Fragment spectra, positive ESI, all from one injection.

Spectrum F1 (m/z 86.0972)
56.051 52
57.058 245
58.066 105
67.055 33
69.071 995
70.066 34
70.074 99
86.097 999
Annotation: Mass differences fit NH3 to 69.071, C2H4 to 58.066. Fragments with one fitting formula: 69.071 C5H9+, 58.066 C3H8N+, 56.051 C3H6N+. RT = 1.9 min

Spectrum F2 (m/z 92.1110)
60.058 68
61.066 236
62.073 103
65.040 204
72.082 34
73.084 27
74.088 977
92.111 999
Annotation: No confident match or formula. RT = 1.9 min

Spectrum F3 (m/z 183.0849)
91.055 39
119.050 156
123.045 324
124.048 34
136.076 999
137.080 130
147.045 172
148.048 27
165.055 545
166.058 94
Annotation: [M+H]+ of C9H11NO3, probably Tyrosine, NC(Cc1ccc(O)cc1)C(=O)O. Class: Carboxylic acids and derivatives. The selected precursor is its M+1 isotope peak. Estimated probability 0.85. RT = 1.9 min

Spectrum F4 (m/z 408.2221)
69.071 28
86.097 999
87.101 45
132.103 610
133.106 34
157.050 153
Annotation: Fragments with one fitting formula: 86.097 C5H12N+. Often a marker: 86.097 (leucine or isoleucine immonium); isomers are possible. Candidate ion formulas, none certain: C18H34NO9+ 0.83; C22H34NO4S+ 0.10. RT = 2.0 min

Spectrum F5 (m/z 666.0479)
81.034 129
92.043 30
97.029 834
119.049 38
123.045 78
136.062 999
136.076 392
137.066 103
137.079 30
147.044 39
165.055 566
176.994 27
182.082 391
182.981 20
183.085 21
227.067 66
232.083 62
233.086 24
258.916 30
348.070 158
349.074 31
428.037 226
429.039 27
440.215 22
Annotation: Fragments with one fitting formula: 97.029 C5H5O2+, 81.034 C5H5O+. RT = 2.0 min

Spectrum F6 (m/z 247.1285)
55.055 23
72.082 999 C4H10N+ valine immonium
73.085 32
84.045 385 C4H6NO+
85.029 25
86.097 88 C5H12N+
102.056 26
118.087 701 C5H12NO2+ (piece *NC(C(=O)O)C(C)C)
119.090 36
130.050 220 C5H8NO3+ (piece *C(=O)CCC(N)C(=O)O)
156.102 54 C8H14NO2+
184.098 315 C9H14NO3+
185.101 28
230.103 188 C10H16NO5+
247.131 51 precursor
Annotation: [M+H]+ of C10H18N2O5, probably gamma-glutamylvaline, CC(C)C(NC(=O)CCC(N)C(=O)O)C(=O)O. Class: Carboxylic acids and derivatives. Estimated probability 0.71. RT = 2.0 min.
Possible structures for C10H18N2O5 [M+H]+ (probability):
  gamma-glutamylvaline, CC(C)C(NC(=O)CCC(N)C(=O)O)C(=O)O: 71%
  2-amino-5-[[(1S)-1-carboxybutyl]amino]-5-oxopentanoic acid, CCCC(NC(=O)CCC(N)C(=O)O)C(=O)O: 4%
  other: 25%

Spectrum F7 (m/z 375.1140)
92.044 29
110.036 345 C4H4N3O+
128.046 999 C4H6N3O2+
152.046 23
197.068 62
206.057 23
225.063 52 C8H9N4O4+
243.074 225 C8H11N4O5+ (piece *n1cnc(C(=O)NC(CC(=O)O)C(=O)O)c1N)
Annotation: [M+H]+ of C13H18N4O9, probably Nc1c(C(=O)NC(CC(=O)O)C(=O)O)ncn1C1OC(CO)C(O)C1O. Estimated probability 0.74. RT = 2.0 min.
Possible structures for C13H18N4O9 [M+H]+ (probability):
  Nc1c(C(=O)NC(CC(=O)O)C(=O)O)ncn1C1OC(CO)C(O)C1O: 74%
  other: 26%

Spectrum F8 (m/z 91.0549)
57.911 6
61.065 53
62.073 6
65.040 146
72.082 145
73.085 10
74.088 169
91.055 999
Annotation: Fragments with one fitting formula: 65.040 C5H5+. RT = 2.0 min

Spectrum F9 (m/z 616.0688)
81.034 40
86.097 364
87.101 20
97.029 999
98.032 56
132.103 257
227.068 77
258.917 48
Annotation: Fragments with one fitting formula: 97.029 C5H5O2+, 86.097 C5H12N+. Often a marker: 86.097 (leucine or isoleucine immonium); isomers are possible. RT = 2.0 min

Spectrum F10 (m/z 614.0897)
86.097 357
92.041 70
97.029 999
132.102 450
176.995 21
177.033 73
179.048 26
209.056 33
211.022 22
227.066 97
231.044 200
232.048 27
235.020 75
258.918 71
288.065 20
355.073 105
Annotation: Fragments with one fitting formula: 97.029 C5H5O2+, 86.097 C5H12N+. Often a marker: 86.097 (leucine or isoleucine immonium); isomers are possible. RT = 2.0 min

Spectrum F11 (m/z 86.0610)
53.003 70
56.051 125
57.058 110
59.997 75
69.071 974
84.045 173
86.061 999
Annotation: Mass differences fit CH2O to 56.051. Fragments with one fitting formula: 84.045 C4H6NO+, 56.051 C3H6N+. Often a marker: 84.045 (glutamate or glutamine fragment); isomers are possible. RT = 2.0 min

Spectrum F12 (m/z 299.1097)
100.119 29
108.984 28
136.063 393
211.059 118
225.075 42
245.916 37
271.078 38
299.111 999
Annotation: The ion is C12H20NaO7+. RT = 2.1 min

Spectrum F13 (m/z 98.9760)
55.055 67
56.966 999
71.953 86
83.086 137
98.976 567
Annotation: Likely inorganic or metal-containing ion. Estimated probability 0.80. RT = 2.1 min

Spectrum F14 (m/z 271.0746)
134.060 59 C8H8NO+
150.055 156 C8H8NO2+
152.071 999 C8H10NO2+
153.074 62
163.086 46 C9H11N2O+
166.074 50
175.087 54 C10H11N2O+
176.095 211 C10H12N2O+•
219.078 213 C11H11N2O3+
220.083 57
227.086 157 C10H15N2O2S+
237.086 144
271.075 242 precursor
Annotation: [M+H]+ of C11H14N2O4S; best candidate, uncertain: Cc1ncc(CO)c(C2NC(C(=O)O)CS2)c1O. Estimated probability 0.54. RT = 2.3 min.
Possible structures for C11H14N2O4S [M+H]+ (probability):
  Cc1ncc(CO)c(C2NC(C(=O)O)CS2)c1O: 54%
  Cc1ncc(CO)c(C=NC(CS)C(=O)O)c1O (in silico): 7%
  other: 39%

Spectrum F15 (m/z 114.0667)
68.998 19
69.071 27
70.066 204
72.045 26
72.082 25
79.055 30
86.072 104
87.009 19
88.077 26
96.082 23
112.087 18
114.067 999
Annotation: The ion is C4H8N3O+. RT = 2.4 min

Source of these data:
Organism or sample type: Homo sapiens
MS platform: Q Exactive
Material: cultured cells
Dataset: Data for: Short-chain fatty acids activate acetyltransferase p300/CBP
